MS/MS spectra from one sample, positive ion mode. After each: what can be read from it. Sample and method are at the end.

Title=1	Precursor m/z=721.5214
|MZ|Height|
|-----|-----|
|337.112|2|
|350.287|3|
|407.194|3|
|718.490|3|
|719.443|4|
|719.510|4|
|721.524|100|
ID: Tentative composition C40H74NaO9+. Another ion of the same compound would help confirm this. Observed at 469 s.

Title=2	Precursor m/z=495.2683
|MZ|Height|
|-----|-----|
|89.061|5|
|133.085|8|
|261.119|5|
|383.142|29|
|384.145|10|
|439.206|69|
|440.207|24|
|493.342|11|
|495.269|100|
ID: [M+H]+ of C30H39O4P; best candidate, uncertain: tris(4-tert-butylphenyl) phosphate, CC(C)(C)c1ccc(OP(=O)(Oc2ccc(C(C)(C)C)cc2)Oc2ccc(C(C)(C)C)cc2)cc1. Confidence 0.63. Observed at 477 s.
Peaks: m/z 495.269 C30H40O4P+ (precursor); m/z 439.206 C26H32O4P+ loss of C4H8; m/z 383.142 C22H24O4P+
Candidates for C30H39O4P [M+H]+, with the chance of each: tris(4-tert-butylphenyl) phosphate, CC(C)(C)c1ccc(OP(=O)(Oc2ccc(C(C)(C)C)cc2)Oc2ccc(C(C)(C)C)cc2)cc1 0.63; Tris(tert-butylphenyl) phosphate, CC(C)(C)c1ccccc1OP(=O)(Oc1ccccc1C(C)(C)C)Oc1ccccc1C(C)(C)C 0.04; tris(3-tert-butylphenyl) phosphate, CC(C)(C)c1cccc(OP(=O)(Oc2cccc(C(C)(C)C)c2)Oc2cccc(C(C)(C)C)c2)c1 0.03; something else 0.30

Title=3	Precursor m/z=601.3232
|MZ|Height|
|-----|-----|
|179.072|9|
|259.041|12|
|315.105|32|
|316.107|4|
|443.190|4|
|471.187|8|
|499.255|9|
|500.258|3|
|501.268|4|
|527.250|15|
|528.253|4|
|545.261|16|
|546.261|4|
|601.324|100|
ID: Losses from the precursor: C4H8 to 545.261. Formula candidates: C30H49O12+ 0.35. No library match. Observed at 491 s.

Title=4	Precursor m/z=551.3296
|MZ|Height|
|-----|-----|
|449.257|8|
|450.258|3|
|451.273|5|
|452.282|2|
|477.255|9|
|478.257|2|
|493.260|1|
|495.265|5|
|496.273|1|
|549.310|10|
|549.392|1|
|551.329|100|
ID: Tentative composition C33H44FN2O4+. A better scan would help confirm this. Confidence 0.72. Observed at 504 s.
Peaks: m/z 551.329 C33H44FN2O4+ (precursor); m/z 495.265 C29H36FN2O4+ loss of C4H8; m/z 477.255 C29H34FN2O3+ loss of C4H10O; m/z 452.282 C28H38NO4+ loss of C5H6FN
Candidates for C33H43FN2O4 [M+H]+, with the chance of each: Cc1nc2c(cc(C3CCC(C)(C)CC3)n2C)c(-c2cc(F)c3c(c2C)CCCO3)c1C(OC(C)(C)C)C(=O)O 0.27; something else 0.73

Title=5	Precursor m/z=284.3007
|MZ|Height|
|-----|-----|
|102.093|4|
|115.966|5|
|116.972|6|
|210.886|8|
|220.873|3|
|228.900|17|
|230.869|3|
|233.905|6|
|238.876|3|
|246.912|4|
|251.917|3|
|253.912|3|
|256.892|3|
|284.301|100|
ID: Likely inorganic or metal-containing ion. Confidence 0.80. Observed at 510 s.

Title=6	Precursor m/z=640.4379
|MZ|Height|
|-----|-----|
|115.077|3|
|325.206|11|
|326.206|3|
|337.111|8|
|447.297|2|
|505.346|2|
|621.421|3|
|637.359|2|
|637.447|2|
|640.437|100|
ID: Formula candidates: C35H63NO7P+ 0.08. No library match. Observed at 522 s.

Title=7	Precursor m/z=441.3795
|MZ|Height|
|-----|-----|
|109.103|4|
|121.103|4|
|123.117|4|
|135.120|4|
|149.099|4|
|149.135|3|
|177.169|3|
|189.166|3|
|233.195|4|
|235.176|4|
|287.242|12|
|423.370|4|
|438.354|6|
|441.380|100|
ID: Losses from the precursor: H2O to 423.370. Fragments with one fitting formula: 109.103 C8H13+. Formula: undetermined. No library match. Observed at 534 s.

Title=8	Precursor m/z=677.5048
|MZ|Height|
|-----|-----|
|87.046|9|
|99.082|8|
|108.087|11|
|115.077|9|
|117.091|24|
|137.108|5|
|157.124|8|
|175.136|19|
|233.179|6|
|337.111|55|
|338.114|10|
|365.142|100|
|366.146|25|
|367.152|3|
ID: Tentative composition C37H70N2NaO7+. A better scan would help confirm this. Observed at 538 s.

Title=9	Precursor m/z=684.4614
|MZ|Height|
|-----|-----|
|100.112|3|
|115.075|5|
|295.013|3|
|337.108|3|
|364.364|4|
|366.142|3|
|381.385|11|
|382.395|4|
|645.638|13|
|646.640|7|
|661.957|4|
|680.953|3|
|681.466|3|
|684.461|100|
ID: Fragments with one fitting formula: 100.112 C6H14N+. Formula: undetermined. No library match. Observed at 550 s.

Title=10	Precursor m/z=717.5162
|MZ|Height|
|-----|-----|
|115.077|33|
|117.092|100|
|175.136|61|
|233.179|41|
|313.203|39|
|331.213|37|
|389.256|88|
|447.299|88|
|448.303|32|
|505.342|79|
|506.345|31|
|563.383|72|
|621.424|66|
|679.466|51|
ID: Fragments with one fitting formula: 115.077 C6H11O2+. Formula: undetermined. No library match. Observed at 552 s.

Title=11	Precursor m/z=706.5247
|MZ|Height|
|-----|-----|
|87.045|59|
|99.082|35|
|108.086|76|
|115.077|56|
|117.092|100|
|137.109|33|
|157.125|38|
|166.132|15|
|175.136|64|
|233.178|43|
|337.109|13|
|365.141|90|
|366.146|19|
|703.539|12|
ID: Fragments with one fitting formula: 137.109 C8H13N2+, 115.077 C6H11O2+, 87.045 C4H7O2+. Formula: undetermined. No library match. Observed at 553 s.

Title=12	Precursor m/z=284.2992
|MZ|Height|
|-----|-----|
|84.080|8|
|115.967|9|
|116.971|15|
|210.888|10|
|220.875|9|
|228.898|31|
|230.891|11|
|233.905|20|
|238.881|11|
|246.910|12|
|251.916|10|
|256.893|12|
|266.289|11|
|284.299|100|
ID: Likely inorganic or metal-containing ion. Confidence 0.80. Observed at 554 s.

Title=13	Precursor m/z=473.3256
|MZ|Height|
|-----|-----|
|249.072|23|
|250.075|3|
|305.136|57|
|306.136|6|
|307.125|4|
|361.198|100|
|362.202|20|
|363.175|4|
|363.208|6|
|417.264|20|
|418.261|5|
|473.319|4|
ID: Losses from the precursor: C4H8 to 417.264. Formula: undetermined. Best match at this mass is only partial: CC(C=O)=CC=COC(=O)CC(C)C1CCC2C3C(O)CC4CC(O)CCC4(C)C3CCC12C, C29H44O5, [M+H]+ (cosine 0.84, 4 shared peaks). Observed at 556 s.

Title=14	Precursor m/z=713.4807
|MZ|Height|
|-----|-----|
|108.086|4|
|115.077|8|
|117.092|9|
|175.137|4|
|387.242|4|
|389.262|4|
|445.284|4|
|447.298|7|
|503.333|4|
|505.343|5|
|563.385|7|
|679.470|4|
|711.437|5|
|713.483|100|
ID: Fragments with one fitting formula: 115.077 C6H11O2+. Formula: undetermined. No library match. Observed at 559 s.

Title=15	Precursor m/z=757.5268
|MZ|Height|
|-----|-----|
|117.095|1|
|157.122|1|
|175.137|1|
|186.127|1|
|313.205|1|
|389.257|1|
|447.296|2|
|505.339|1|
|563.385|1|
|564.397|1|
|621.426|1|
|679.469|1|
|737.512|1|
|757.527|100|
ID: Tentative composition C42H75N2NaO6P+. Another ion of the same compound would help confirm this. Confidence 0.86. Observed at 562 s.
Peaks: m/z 757.527 C42H75N2NaO6P+ (precursor); m/z 157.122 C9H17O2+

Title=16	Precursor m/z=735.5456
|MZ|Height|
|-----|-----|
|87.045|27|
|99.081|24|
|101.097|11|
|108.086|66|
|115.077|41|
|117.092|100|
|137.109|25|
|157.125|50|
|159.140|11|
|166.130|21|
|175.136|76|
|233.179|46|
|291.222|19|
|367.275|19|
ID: Tentative composition C42H76N2O6P+. A better scan would help confirm this. Confidence 0.81. Observed at 563 s.
Peaks: m/z 117.092 C6H13O2+; m/z 115.077 C6H11O2+; m/z 101.097 C6H13O+; m/z 99.081 C6H11O+; m/z 87.045 C4H7O2+

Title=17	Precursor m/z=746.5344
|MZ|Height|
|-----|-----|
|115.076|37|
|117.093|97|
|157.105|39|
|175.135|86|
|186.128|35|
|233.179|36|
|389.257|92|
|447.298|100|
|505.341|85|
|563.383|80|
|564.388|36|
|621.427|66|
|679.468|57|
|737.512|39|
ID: Fragments with one fitting formula: 117.093 C6H13O2+. Formula: undetermined. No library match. Observed at 564 s.

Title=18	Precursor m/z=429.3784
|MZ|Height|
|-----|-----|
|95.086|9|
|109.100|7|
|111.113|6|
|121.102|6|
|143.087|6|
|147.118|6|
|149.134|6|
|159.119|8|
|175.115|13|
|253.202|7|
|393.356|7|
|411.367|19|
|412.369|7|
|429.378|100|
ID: Likely formula C29H48O2 ([M+H]+, ion C29H49O2+). A better scan would help confirm this. Confidence 0.81. Observed at 564 s.
Peaks: m/z 429.378 C29H49O2+ (precursor); m/z 411.367 C29H47O+ loss of H2O; m/z 393.356 C29H45+ loss of 2 H2O; m/z 149.134 C11H17+; m/z 147.118 C11H15+; m/z 143.087 C11H11+; m/z 121.102 C9H13+; m/z 109.100 C8H13+; m/z 95.086 C7H11+
Candidates for C29H48O2 [M+H]+, with the chance of each: CCC(CCC(C)C1CCC2C3C(=O)C=C4CC(O)CCC4(C)C3CCC12C)C(C)C 0.27; CCC(CCC(C)C1CCC2C3C(C=O)=C4CC(O)CCC4(C)C3CCC12C)C(C)C 0.08; Stigmastane-3,6-dione, CCC(CCC(C)C1CCC2C3CC(=O)C4CC(=O)CCC4(C)C3CCC12C)C(C)C 0.04; CCC(CCC(C)C1CCC2C3C(=O)C(=O)C4CCCCC4(C)C3CCC12C)C(C)C 0.03; something else 0.58

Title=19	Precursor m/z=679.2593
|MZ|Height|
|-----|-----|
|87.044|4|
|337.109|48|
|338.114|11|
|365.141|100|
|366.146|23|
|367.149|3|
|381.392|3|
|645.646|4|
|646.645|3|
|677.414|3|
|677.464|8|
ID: Formula candidates: C33H43O15+ 0.34. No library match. Observed at 566 s.

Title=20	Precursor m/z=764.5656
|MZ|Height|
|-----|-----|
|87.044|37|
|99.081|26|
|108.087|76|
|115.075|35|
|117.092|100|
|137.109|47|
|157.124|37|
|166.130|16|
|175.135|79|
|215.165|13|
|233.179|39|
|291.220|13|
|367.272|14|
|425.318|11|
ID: A weak lead: PC O-36:6, C44H78NO7P, [M+H]+. A better scan would help confirm this. Confidence 0.61. Observed at 574 s.
Peaks: m/z 425.318 C25H46O3P+; m/z 215.165 C12H23O3+; m/z 157.124 C9H17O2+; m/z 117.092 C6H13O2+; m/z 115.075 C6H11O2+; m/z 99.081 C6H11O+; m/z 87.044 C4H7O2+

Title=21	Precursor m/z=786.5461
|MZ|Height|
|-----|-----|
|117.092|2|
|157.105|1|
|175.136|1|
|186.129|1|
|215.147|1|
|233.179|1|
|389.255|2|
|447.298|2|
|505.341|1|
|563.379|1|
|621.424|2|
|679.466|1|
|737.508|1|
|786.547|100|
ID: A weak lead: PC O-36:6, C44H78NO7P, [M+Na]+. Another ion of the same compound would help confirm this. Confidence 0.69. Observed at 574 s.
Peaks: m/z 786.547 C44H78NNaO7P+ (precursor); m/z 447.298 C25H45NaO3P+; m/z 186.129 C13H16N+; m/z 117.092 C6H13O2+

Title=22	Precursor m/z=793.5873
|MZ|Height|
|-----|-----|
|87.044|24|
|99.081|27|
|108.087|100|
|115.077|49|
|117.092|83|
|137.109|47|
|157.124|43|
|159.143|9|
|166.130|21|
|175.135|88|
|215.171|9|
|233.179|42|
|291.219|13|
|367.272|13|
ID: Fragments with one fitting formula: 137.109 C8H13N2+, 87.044 C4H7O2+. Formula: undetermined. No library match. Observed at 585 s.

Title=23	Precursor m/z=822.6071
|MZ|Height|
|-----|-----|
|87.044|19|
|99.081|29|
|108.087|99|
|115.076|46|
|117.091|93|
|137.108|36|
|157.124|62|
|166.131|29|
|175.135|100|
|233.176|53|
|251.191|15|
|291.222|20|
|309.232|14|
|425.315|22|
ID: Fragments with one fitting formula: 157.124 C9H17O2+, 87.044 C4H7O2+. Formula: undetermined. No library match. Observed at 600 s.

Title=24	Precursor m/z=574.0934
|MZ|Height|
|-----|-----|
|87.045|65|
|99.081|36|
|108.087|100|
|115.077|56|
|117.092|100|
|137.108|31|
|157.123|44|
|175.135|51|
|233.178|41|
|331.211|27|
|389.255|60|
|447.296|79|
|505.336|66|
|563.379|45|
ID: Fragments with one fitting formula: 137.108 C8H13N2+, 87.045 C4H7O2+. Formula: undetermined. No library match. Observed at 612 s.

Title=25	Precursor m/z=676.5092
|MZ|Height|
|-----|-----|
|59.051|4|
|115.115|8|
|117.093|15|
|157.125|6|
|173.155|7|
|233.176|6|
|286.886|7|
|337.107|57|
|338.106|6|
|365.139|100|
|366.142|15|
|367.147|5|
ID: Fragments with one fitting formula: 117.093 C6H13O2+. Formula candidates: C47H66NO2+ 0.17. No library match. Observed at 618 s.

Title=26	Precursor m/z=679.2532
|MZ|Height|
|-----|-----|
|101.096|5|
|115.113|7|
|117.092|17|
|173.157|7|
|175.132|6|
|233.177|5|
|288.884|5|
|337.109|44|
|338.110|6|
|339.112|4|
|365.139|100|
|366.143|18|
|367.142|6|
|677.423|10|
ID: Formula candidates: C40H39O10+ 0.30. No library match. Observed at 618 s.

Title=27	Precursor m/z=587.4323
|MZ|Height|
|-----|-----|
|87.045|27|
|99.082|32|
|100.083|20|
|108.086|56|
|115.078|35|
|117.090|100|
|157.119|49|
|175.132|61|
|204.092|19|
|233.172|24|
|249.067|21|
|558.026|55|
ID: Fragments with one fitting formula: 99.082 C6H11O+, 87.045 C4H7O2+. Formula: undetermined. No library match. Observed at 620 s.

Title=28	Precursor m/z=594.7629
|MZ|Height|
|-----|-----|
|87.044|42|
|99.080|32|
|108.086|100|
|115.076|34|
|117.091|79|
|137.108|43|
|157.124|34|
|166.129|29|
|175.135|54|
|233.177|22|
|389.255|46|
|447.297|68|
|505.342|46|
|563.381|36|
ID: Fragments with one fitting formula: 87.044 C4H7O2+. Formula: undetermined. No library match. Observed at 623 s.

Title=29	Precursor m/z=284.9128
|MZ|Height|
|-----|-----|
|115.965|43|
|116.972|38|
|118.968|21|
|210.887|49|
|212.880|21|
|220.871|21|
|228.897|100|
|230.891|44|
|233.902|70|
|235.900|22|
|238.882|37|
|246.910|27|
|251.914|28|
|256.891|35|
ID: Likely inorganic or metal-containing ion. Confidence 0.80. Observed at 625 s.

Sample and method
Source: Homo sapiens
Mass spectrometer: maXis
Preparation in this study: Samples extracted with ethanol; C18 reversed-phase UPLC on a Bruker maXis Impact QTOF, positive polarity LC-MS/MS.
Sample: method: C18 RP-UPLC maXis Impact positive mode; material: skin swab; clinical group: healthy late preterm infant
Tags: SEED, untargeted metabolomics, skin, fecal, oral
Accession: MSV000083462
